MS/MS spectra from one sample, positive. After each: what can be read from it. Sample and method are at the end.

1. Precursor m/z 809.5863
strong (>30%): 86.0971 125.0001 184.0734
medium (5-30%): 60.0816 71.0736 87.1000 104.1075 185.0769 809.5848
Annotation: Low-mass fragments fit 104.1075 C5H14NO+, 86.0971 C5H12N+, 60.0816 C3H10N+. RT = 662 s

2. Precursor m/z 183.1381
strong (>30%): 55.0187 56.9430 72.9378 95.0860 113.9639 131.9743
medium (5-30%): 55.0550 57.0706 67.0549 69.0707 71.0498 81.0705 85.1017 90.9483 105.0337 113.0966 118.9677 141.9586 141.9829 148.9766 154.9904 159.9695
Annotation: Best ion formula, uncertain: C11H19O2+. This spectrum alone may not be enough to confirm it. Some main peaks are unassigned, so the spectrum may be mixed. RT = 523 s

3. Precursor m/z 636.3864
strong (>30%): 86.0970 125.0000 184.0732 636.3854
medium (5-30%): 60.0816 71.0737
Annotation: Best ion formula, uncertain: C31H59NO10P+. RT = 746 s.
Peak formulas, by exact mass: 60.0816 C3H10N+; 86.0970 C5H12N+; 125.0000 C2H6O4P+; 184.0732 C5H15NO4P+; 636.3854 C31H59NO10P+ precursor

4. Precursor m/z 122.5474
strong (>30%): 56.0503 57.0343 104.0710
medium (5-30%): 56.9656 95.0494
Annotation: Unknown. RT = 413 s

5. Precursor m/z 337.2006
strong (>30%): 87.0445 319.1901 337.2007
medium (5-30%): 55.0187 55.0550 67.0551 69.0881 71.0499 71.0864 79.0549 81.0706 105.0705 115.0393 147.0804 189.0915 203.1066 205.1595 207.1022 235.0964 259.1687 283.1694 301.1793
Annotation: Ion formula C19H29O5+; adduct and structure open. RT = 587 s.
Peak formulas, by exact mass: 55.0187 C3H3O+; 55.0550 C4H7+; 67.0551 C5H7+; 71.0499 C4H7O+; 71.0864 C5H11+; 79.0549 C6H7+; 81.0706 C6H9+; 87.0445 C4H7O2+; 105.0705 C8H9+; 115.0393 C5H7O3+; 147.0804 C10H11O+ (loss of C9H18O4); 189.0915 C12H13O2+ (loss of C7H16O3); 203.1066 C13H15O2+ (loss of C6H14O3); 205.1595 C14H21O+ (loss of C5H8O4); 207.1022 C12H15O3+ (loss of C7H14O2); 283.1694 C19H23O2+ (loss of 3 H2O); 337.2007 C19H29O5+ precursor

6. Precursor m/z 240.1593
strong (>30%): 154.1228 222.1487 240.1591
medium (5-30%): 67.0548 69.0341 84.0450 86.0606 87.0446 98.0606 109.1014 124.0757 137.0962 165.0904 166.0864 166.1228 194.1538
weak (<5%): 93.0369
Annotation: Likely formula C13H21NO3 ([M+H]+, ion C13H22NO3+). RT = 415 s.
Peak formulas, by exact mass: 67.0548 C5H7+ (loss of C8H15NO3); 69.0341 C4H5O+ (loss of C9H17NO2); 84.0450 C4H6NO+ (loss of C9H16O2); 86.0606 C4H8NO+ (loss of C9H14O2); 87.0446 C4H7O2+ (loss of C9H15NO); 98.0606 C5H8NO+ (loss of C8H14O2); 109.1014 C8H13+ (loss of C5H9NO3); 124.0757 C7H10NO+ (loss of C6H12O2); 137.0962 C9H13O+ (loss of C4H9NO2); 154.1228 C9H16NO+ (loss of C4H6O2); 166.0864 C9H12NO2+ (loss of C4H10O); 166.1228 C10H16NO+ (loss of C3H6O2); 194.1538 C12H20NO+ (loss of CH2O2); 222.1487 C13H20NO2+ (loss of H2O); 240.1591 C13H22NO3+ precursor

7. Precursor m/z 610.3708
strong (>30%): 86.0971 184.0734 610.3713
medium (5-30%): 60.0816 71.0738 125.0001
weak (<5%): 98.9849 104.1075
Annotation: A weak lead: PC 21:1;O2, C29H56NO10P, [M+H]+. RT = 756 s.
Peak formulas, by exact mass: 60.0816 C3H10N+; 86.0971 C5H12N+; 98.9849 H4O4P+; 104.1075 C5H14NO+; 125.0001 C2H6O4P+; 184.0734 C5H15NO4P+; 610.3713 C29H57NO10P+ precursor

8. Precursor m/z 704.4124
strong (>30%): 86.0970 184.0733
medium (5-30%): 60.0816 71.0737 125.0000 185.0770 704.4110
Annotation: Best ion formula, uncertain: C35H63NO11P+. RT = 740 s.
Peak formulas, by exact mass: 60.0816 C3H10N+; 86.0970 C5H12N+; 125.0000 C2H6O4P+; 184.0733 C5H15NO4P+; 704.4110 C35H63NO11P+ precursor

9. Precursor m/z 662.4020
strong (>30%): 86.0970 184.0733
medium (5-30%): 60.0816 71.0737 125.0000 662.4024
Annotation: Best ion formula, uncertain: C33H61NO10P+. RT = 805 s.
Peak formulas, by exact mass: 60.0816 C3H10N+; 86.0970 C5H12N+; 125.0000 C2H6O4P+; 184.0733 C5H15NO4P+; 662.4024 C33H61NO10P+ precursor

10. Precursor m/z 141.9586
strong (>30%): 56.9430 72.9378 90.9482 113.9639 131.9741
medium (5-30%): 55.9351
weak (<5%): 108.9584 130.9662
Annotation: Reads as inorganic or metal-containing ion. RT = 1080 s

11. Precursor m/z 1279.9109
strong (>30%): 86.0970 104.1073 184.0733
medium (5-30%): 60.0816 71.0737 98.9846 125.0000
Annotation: Low-mass fragments fit 104.1073 C5H14NO+, 86.0970 C5H12N+, 60.0816 C3H10N+. RT = 651 s

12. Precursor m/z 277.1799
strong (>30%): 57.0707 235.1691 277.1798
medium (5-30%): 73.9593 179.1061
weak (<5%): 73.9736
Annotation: Ion formula C17H25O3+; adduct and structure open. RT = 487 s

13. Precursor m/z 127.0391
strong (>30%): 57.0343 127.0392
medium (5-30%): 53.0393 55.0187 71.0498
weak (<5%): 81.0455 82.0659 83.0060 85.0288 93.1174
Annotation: Best ion formula, uncertain: C6H7O3+. RT = 792 s.
Peak formulas, by exact mass: 53.0393 C4H5+ (loss of C2H2O3); 55.0187 C3H3O+ (loss of C3H4O2); 57.0343 C3H5O+ (loss of C3H2O2); 71.0498 C4H7O+ (loss of C2O2); 85.0288 C4H5O2+ (loss of C2H2O); 127.0392 C6H7O3+ precursor

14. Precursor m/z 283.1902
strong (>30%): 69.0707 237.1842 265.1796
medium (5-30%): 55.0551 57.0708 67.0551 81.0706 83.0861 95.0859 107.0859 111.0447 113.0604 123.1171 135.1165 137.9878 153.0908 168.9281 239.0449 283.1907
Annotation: Ion formula C16H27O4+; adduct and structure open. RT = 460 s.
Peak formulas, by exact mass: 55.0551 C4H7+; 57.0708 C4H9+; 67.0551 C5H7+; 69.0707 C5H9+; 81.0706 C6H9+; 83.0861 C6H11+; 95.0859 C7H11+ (loss of C9H16O4); 107.0859 C8H11+ (loss of C8H16O4); 111.0447 C6H7O2+ (loss of C10H20O2); 113.0604 C6H9O2+ (loss of C10H18O2); 123.1171 C9H15+ (loss of C7H12O4); 135.1165 C10H15+ (loss of C6H12O4); 153.0908 C9H13O2+ (loss of C7H14O2); 283.1907 C16H27O4+ precursor

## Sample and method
Source: Mus musculus
Instrument: Q Exactive
Preparation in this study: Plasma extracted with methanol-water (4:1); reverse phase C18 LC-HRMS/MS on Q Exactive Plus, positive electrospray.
Sample metadata: material: blood plasma; treatment: prebiotic; method: C18 positive, Q Exactive Plus; strain: C57Bl/6j; health: healthy; extract: methanol-water (4:1)
Study: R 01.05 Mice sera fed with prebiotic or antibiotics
Tags: C57Bl/6, Mice, plasma
